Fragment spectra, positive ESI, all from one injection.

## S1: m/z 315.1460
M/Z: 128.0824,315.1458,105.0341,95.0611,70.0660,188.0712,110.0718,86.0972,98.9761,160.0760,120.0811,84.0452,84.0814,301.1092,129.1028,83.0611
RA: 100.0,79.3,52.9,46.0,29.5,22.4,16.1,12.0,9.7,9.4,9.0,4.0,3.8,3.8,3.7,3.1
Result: Best ion formula, uncertain: C16H19N4O3+. Confidence 0.61. RT = 351 s

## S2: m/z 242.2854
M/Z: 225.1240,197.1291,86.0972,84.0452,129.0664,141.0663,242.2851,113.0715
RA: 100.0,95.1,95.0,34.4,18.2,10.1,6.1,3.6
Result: Best ion formula, uncertain: C16H36N+. Much of the strong signal is not assigned to this ion. RT = 279 s

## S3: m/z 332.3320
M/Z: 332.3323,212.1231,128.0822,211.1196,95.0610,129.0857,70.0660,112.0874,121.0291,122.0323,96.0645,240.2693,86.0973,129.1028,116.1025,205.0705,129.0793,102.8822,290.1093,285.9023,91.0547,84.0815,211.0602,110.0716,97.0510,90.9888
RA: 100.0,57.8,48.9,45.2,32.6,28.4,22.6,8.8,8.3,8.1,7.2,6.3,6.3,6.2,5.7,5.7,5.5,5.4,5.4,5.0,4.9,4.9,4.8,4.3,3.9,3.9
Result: Fragments with one fitting formula: 129.1028 C6H13N2O+, 128.0822 C5H10N3O+, 112.0874 C5H10N3+, 110.0716 C5H8N3+, 97.0510 C3H5N4+, 95.0610 C5H7N2+, 91.0547 C7H7+, 84.0815 C5H10N+. RT = 241 s

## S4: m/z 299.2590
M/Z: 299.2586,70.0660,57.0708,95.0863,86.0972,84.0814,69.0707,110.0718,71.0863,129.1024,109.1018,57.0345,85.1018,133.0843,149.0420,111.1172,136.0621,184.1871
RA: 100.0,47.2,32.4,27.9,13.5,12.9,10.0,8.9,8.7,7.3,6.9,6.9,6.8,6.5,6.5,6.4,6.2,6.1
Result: Fragments with one fitting formula: 111.1172 C8H15+, 109.1018 C8H13+, 95.0863 C7H11+, 86.0972 C5H12N+, 85.1018 C6H13+, 84.0814 C5H10N+. RT = 303 s

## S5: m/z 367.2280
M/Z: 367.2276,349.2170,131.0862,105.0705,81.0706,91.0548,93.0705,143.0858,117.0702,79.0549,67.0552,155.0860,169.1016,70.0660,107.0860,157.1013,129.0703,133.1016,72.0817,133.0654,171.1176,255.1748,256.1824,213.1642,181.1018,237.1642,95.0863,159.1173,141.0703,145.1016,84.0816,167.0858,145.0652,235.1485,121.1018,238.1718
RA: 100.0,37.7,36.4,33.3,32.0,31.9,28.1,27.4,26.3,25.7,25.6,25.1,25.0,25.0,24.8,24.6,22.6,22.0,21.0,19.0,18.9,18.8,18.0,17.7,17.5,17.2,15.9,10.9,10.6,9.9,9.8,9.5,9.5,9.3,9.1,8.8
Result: Mass differences fit H2O to 349.2170. Fragments with one fitting formula: 143.0858 C11H11+, 131.0862 C10H11+, 117.0702 C9H9+, 105.0705 C8H9+, 93.0705 C7H9+, 91.0548 C7H7+, 81.0706 C6H9+, 79.0549 C6H7+. RT = 273 s

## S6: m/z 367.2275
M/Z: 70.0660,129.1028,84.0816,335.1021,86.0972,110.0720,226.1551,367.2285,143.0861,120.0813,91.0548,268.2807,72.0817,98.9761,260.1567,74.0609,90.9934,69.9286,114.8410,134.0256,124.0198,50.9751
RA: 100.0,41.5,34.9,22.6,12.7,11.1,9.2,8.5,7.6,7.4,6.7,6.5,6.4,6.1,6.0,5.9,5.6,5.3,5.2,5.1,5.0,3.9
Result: Fragments with one fitting formula: 143.0861 C11H11+, 129.1028 C6H13N2O+, 120.0813 C8H10N+, 110.0720 C5H8N3+, 91.0548 C7H7+, 86.0972 C5H12N+. RT = 331 s

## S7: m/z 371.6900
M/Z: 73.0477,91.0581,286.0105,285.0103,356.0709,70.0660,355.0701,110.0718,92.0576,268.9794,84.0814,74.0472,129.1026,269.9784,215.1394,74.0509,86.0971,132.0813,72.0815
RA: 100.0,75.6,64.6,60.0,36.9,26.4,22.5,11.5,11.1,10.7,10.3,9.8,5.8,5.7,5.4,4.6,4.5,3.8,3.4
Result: Reads as siloxane background ion. Confidence 0.95. RT = 331 s

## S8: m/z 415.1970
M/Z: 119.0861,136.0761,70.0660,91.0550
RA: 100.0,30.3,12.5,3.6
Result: Fragments with one fitting formula: 136.0761 C8H10NO+, 119.0861 C9H11+. RT = 304 s

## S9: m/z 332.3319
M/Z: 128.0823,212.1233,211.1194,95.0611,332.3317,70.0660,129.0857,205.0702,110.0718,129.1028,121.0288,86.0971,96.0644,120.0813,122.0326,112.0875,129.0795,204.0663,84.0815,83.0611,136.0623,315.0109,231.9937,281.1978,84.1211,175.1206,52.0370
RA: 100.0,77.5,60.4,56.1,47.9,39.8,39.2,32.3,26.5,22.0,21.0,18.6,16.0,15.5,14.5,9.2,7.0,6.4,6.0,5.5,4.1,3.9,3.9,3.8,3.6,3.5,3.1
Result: Fragments with one fitting formula: 129.1028 C6H13N2O+, 128.0823 C5H10N3O+, 120.0813 C8H10N+, 112.0875 C5H10N3+, 110.0718 C5H8N3+, 95.0611 C5H7N2+, 86.0971 C5H12N+, 84.0815 C5H10N+. RT = 289 s

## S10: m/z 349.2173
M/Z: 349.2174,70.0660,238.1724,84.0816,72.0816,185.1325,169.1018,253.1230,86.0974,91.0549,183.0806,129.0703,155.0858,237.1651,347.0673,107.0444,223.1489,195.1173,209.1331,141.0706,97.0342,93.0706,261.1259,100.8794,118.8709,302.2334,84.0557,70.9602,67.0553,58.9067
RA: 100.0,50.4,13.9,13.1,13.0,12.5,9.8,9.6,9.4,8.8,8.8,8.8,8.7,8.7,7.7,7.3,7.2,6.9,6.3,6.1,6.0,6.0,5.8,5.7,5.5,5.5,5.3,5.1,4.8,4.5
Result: Fragments with one fitting formula: 169.1018 C13H13+, 155.0858 C12H11+, 141.0706 C11H9+, 129.0703 C10H9+, 93.0706 C7H9+, 91.0549 C7H7+, 84.0816 C5H10N+, 84.0557 C3H6N3+. RT = 276 s

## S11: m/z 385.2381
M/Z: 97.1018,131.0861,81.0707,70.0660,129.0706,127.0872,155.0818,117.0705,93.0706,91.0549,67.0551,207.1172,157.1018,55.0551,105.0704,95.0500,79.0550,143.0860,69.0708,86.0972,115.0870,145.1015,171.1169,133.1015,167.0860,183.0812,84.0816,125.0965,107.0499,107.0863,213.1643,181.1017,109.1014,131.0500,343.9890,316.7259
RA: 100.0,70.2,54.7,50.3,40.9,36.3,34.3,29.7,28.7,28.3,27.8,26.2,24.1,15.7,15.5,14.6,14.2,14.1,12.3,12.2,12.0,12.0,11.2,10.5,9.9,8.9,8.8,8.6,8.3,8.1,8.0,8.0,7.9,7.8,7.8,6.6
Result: Fragments with one fitting formula: 155.0818 C7H11N2O2+, 131.0861 C10H11+, 129.0706 C10H9+, 127.0872 C6H11N2O+, 117.0705 C9H9+, 97.1018 C7H13+, 93.0706 C7H9+, 91.0549 C7H7+. RT = 234 s

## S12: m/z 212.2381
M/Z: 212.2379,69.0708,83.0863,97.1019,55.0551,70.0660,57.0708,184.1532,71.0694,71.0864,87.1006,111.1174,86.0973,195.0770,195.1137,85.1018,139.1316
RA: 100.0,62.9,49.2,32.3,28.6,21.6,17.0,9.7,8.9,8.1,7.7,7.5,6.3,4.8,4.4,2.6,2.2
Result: [M+H]+ of C14H29N; a weak lead is 2-methyl-6-octylpiperidine, CCCCCCCCC1CCCC(C)N1 or something close to it. Confidence 0.50. RT = 270 s.
Possible structures for C14H29N [M+H]+ (probability): 2-methyl-6-octylpiperidine, CCCCCCCCC1CCCC(C)N1: 30%; tetradec-13-en-1-amine, C=CCCCCCCCCCCCCN: 6%; other: 64%

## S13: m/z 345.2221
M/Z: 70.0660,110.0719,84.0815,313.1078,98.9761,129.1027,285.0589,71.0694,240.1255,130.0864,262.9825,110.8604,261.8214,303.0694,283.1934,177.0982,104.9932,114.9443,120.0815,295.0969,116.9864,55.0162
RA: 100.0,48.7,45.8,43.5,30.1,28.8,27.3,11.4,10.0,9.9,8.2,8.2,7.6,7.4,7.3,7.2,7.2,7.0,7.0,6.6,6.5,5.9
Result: Fragments with one fitting formula: 130.0864 C6H12NO2+, 129.1027 C6H13N2O+, 120.0815 C8H10N+, 110.0719 C5H8N3+, 84.0815 C5H10N+. RT = 248 s

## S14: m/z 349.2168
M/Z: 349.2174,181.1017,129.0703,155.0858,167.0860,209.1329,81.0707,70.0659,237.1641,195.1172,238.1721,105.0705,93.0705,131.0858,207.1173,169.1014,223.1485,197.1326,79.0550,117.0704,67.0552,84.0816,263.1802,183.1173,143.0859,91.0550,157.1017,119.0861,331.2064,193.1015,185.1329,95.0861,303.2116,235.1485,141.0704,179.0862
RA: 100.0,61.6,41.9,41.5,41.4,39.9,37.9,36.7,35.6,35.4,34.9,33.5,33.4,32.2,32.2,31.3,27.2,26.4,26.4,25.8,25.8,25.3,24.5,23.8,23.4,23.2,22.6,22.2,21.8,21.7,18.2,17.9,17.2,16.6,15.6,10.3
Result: Tentative formulas, best first: C16H33N2O4S+ (76% of fragment height). Mass differences fit H2O to 331.2064, CH2O2 to 303.2116. Fragments with one fitting formula: 169.1014 C13H13+, 155.0858 C12H11+, 131.0858 C10H11+, 129.0703 C10H9+, 117.0704 C9H9+, 105.0705 C8H9+, 93.0705 C7H9+, 79.0550 C6H7+. RT = 233 s

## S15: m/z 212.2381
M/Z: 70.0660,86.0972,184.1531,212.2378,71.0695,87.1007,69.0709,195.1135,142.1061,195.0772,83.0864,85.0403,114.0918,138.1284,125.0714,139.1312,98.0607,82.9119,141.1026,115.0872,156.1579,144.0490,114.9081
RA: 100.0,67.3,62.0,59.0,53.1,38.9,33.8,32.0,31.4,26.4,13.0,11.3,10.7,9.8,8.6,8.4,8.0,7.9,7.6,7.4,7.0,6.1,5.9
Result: Ion C14H30N+, likely [M+H]+ of C14H29N; structure open. RT = 248 s

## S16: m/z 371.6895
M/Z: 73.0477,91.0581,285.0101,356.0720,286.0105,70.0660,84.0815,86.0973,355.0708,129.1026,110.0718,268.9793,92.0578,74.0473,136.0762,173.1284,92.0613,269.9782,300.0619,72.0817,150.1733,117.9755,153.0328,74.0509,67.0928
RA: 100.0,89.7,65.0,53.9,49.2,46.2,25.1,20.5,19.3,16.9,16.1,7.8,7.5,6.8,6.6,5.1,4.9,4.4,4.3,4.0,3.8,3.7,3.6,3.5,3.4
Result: Reads as siloxane background ion. Confidence 0.95. RT = 310 s

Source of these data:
Organism: Pseudomonas fluorescens
Acquired on: Q Exactive
Study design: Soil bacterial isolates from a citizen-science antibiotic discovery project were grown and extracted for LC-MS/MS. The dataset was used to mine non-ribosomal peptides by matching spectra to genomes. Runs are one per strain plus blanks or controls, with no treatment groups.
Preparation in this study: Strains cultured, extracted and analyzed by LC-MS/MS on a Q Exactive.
Strain: FW300-N2E3
Title: Tiny Earth JGI strains Batch 1
